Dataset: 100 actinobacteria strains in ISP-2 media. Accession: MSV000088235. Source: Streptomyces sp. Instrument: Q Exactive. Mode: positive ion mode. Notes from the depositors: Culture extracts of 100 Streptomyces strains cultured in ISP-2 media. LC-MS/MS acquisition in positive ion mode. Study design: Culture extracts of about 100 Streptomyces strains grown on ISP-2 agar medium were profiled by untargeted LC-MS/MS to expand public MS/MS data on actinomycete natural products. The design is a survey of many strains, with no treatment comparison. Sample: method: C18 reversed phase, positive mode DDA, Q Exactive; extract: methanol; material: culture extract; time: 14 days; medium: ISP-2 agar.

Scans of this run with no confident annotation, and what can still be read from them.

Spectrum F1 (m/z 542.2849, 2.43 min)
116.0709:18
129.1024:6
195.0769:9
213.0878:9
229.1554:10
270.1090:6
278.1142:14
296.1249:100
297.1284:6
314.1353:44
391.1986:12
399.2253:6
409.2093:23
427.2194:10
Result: Ion formula probably C24H40N5O9+. This scan alone may not settle the call.
Peaks: 116.0709 C5H10NO2+; 129.1024 C6H13N2O+; 195.0769 C9H11N2O3+; 213.0878 C9H13N2O4+; 229.1554 C11H21N2O3+; 270.1090 C11H16N3O5+; 278.1142 C13H16N3O4+; 296.1249 C13H18N3O5+; 314.1353 C13H20N3O6+; 391.1986 C19H27N4O5+; 409.2093 C19H29N4O6+; 427.2194 C19H31N4O7+

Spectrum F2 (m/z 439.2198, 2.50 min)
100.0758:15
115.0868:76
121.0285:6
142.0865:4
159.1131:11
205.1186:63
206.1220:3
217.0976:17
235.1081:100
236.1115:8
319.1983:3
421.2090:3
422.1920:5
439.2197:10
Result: Small ions: 115.0868 C5H11N2O+, 100.0758 C5H10NO+. Formula candidates: C20H31N4O7+ (score 0.45, explains 95%); C18H36N2O8P+ (score 0.09, explains 93%); C23H32N2NaO5+ (score 0.08, explains 91%). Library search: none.

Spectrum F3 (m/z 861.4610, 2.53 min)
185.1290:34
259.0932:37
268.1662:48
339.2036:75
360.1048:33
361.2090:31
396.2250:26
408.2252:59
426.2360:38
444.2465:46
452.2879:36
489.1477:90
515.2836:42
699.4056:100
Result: Neutral losses: C6H10O5 to 699.4056. No formula scored well. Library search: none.

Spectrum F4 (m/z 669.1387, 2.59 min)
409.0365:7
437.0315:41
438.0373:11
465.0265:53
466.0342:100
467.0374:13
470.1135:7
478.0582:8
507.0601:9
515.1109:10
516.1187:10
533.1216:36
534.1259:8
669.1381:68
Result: Formula candidates: C31H29N2O13S+ (score 0.11, explains 97%). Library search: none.

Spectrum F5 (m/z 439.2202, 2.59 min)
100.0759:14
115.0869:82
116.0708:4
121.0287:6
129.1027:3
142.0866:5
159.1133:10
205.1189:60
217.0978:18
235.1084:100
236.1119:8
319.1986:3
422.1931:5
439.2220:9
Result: Small ions: 142.0866 C7H12NO2+, 115.0869 C5H11N2O+, 100.0759 C5H10NO+. Formula candidates: C20H31N4O7+ (score 0.30, explains 92%); C18H36N2O8P+ (score 0.09, explains 95%). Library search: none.

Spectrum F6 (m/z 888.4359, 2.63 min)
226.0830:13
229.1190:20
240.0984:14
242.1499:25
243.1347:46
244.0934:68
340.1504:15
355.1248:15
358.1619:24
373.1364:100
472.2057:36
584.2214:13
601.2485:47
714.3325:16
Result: No formula scored well. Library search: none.

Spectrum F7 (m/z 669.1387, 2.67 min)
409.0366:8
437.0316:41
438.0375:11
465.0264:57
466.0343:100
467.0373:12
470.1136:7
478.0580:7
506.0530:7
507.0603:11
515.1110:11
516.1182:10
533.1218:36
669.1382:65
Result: Formula candidates: C31H29N2O13S+ (score 0.22, explains 97%). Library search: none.

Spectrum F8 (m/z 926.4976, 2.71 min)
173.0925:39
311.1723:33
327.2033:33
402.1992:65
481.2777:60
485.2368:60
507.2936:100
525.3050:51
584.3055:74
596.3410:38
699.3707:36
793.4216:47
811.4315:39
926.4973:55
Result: No formula scored well. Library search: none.

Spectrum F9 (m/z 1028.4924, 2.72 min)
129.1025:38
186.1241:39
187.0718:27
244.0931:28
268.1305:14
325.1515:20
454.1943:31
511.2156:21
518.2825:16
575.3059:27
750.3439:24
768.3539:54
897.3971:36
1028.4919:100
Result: Small ions: 129.1025 C6H13N2O+. No formula scored well. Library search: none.

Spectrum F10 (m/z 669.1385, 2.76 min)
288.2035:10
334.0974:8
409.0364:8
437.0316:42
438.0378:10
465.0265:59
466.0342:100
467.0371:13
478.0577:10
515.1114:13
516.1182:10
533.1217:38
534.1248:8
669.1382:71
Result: Formula candidates: C31H29N2O13S+ (score 0.20, explains 100%). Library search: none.

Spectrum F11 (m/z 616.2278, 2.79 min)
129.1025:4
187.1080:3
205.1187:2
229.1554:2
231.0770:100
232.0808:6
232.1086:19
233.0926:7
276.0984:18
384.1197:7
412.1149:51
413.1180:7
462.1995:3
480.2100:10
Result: Ion formula probably C28H34N5O11+. Class: Carboxylic acids and derivatives.
Peaks: 231.0770 C12H11N2O3+; 232.1086 C12H14N3O2+; 233.0926 C12H13N2O3+; 276.0984 C13H14N3O4+; 384.1197 C19H18N3O6+; 412.1149 C20H18N3O7+; 480.2100 C21H30N5O8+

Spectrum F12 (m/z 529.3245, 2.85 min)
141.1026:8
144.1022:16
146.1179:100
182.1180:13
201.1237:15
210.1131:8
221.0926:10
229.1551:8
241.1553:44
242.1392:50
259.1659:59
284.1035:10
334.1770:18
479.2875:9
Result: Small ions: 146.1179 C7H16NO2+, 144.1022 C7H14NO2+, 141.1026 C7H13N2O+. No formula scored well. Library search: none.

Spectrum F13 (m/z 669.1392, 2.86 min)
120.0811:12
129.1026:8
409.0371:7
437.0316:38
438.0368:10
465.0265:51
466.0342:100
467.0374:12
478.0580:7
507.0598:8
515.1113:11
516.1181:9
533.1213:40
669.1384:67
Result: Small ions: 129.1026 C6H13N2O+, 120.0811 C8H10N+. Formula candidates: C31H29N2O13S+ (score 0.16, explains 100%). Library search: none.

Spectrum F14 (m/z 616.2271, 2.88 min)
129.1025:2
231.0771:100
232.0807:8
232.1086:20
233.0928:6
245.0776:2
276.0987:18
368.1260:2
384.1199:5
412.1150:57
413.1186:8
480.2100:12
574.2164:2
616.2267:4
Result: Ion formula probably C28H34N5O11+. Class: Carboxylic acids and derivatives.
Peaks: 231.0771 C12H11N2O3+; 232.1086 C12H14N3O2+; 233.0928 C12H13N2O3+; 276.0987 C13H14N3O4+; 384.1199 C19H18N3O6+; 412.1150 C20H18N3O7+; 480.2100 C21H30N5O8+; 616.2267 C28H34N5O11+ (precursor)

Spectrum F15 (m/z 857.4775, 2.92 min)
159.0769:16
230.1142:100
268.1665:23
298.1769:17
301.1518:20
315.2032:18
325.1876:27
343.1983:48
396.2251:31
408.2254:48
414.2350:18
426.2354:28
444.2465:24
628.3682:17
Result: No formula scored well. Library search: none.

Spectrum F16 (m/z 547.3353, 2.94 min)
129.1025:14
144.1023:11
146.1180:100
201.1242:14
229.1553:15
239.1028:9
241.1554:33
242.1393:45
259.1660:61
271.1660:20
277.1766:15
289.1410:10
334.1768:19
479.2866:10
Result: Small ions: 146.1180 C7H16NO2+, 144.1023 C7H14NO2+, 129.1025 C6H13N2O+. Formula candidates: C30H47N2O7+ (score 0.18, explains 100%). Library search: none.

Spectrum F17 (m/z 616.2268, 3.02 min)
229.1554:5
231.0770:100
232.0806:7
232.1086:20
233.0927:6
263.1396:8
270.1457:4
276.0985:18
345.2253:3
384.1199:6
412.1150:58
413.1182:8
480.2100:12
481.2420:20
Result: Ion formula probably C28H34N5O11+.
Peaks: 229.1554 C11H21N2O3+; 231.0770 C12H11N2O3+; 232.1086 C12H14N3O2+; 233.0927 C12H13N2O3+; 263.1396 C14H19N2O3+; 276.0985 C13H14N3O4+; 384.1199 C19H18N3O6+; 412.1150 C20H18N3O7+; 480.2100 C21H30N5O8+; 481.2420 C26H33N4O5+

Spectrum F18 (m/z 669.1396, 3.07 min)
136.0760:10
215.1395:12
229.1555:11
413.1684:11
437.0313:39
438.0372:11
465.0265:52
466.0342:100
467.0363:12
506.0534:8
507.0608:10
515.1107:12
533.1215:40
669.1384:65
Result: Small ions: 136.0760 C8H10NO+. No formula scored well. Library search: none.

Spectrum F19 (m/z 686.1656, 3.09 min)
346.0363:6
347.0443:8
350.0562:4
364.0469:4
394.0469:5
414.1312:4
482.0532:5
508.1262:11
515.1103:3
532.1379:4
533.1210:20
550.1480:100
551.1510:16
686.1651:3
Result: Formula candidates: C39H28NO11+ (score 0.15, explains 97%). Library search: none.

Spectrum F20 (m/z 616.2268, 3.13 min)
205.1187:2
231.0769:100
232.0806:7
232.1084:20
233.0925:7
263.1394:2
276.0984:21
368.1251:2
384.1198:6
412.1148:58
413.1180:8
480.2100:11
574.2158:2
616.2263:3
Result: Ion formula probably C28H34N5O11+. Class: Carboxylic acids and derivatives.
Peaks: 231.0769 C12H11N2O3+; 232.1084 C12H14N3O2+; 233.0925 C12H13N2O3+; 276.0984 C13H14N3O4+; 384.1198 C19H18N3O6+; 412.1148 C20H18N3O7+; 480.2100 C21H30N5O8+; 616.2263 C28H34N5O11+ (precursor)

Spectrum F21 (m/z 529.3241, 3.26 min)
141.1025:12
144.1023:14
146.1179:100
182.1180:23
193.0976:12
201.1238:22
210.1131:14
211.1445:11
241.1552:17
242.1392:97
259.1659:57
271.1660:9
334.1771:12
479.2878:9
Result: Small ions: 146.1179 C7H16NO2+, 144.1023 C7H14NO2+, 141.1025 C7H13N2O+. Formula candidates: C28H46N2NaO6+ (score 0.21, explains 100%). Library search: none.

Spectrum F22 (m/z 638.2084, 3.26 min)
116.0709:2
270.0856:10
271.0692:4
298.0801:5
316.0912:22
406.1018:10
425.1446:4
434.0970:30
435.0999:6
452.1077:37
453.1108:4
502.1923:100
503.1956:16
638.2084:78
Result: Ion formula probably C28H33N5NaO11+. This ion alone may not settle the call.
Peaks: 270.0856 C12H13N3NaO3+; 271.0692 C12H12N2NaO4+; 298.0801 C13H13N3NaO4+; 638.2084 C28H33N5NaO11+ (precursor)

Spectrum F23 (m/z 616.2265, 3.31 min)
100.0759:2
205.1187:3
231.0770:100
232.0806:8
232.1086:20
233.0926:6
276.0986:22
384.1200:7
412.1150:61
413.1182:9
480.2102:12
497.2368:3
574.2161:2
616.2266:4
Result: Ion formula probably C28H34N5O11+. Class: Carboxylic acids and derivatives.
Peaks: 231.0770 C12H11N2O3+; 232.1086 C12H14N3O2+; 233.0926 C12H13N2O3+; 276.0986 C13H14N3O4+; 384.1200 C19H18N3O6+; 412.1150 C20H18N3O7+; 480.2102 C21H30N5O8+; 616.2266 C28H34N5O11+ (precursor)

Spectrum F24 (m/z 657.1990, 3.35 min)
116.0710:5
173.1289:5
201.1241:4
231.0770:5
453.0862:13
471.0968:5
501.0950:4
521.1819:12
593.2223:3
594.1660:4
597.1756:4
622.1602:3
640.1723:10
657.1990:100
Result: Neutral losses: NH3 to 640.1723, H2O + NH3 to 622.1602, C2H4O2 to 597.1756. Small ions: 116.0710 C5H10NO2+. Formula candidates: C32H34N4NaO8S+ (score 0.10, explains 100%). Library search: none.

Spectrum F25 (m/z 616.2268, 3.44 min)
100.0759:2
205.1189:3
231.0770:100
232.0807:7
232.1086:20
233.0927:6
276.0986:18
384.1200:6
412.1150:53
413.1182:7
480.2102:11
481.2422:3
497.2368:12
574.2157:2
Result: Ion formula probably C28H34N5O11+. Class: Carboxylic acids and derivatives.
Peaks: 231.0770 C12H11N2O3+; 232.1086 C12H14N3O2+; 233.0927 C12H13N2O3+; 276.0986 C13H14N3O4+; 384.1200 C19H18N3O6+; 412.1150 C20H18N3O7+; 480.2102 C21H30N5O8+; 497.2368 C26H33N4O6+

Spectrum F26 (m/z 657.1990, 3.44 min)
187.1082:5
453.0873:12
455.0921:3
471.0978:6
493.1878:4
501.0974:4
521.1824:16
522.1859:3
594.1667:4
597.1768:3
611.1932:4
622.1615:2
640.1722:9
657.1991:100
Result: Neutral losses: NH3 to 640.1722, H2O + NH3 to 622.1615, CH2O2 to 611.1932, C2H4O2 to 597.1768. No formula scored well. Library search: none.

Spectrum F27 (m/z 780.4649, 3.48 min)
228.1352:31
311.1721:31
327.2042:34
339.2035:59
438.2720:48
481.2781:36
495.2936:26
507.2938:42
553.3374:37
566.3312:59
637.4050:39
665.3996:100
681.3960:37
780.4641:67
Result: No formula scored well. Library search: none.

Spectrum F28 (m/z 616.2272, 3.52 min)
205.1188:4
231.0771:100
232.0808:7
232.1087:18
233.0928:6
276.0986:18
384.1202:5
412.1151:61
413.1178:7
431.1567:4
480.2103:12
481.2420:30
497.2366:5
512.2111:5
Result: Ion formula probably C28H34N5O11+.
Peaks: 205.1188 C8H17N2O4+; 231.0771 C12H11N2O3+; 232.1087 C12H14N3O2+; 233.0928 C12H13N2O3+; 276.0986 C13H14N3O4+; 384.1202 C19H18N3O6+; 412.1151 C20H18N3O7+; 481.2420 C26H33N4O5+

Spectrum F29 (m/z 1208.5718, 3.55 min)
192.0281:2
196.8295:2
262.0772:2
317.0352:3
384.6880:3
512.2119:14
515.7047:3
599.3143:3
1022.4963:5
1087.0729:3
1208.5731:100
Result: Ion formula probably C54H86N11O16S2+. This ion alone may not settle the call.
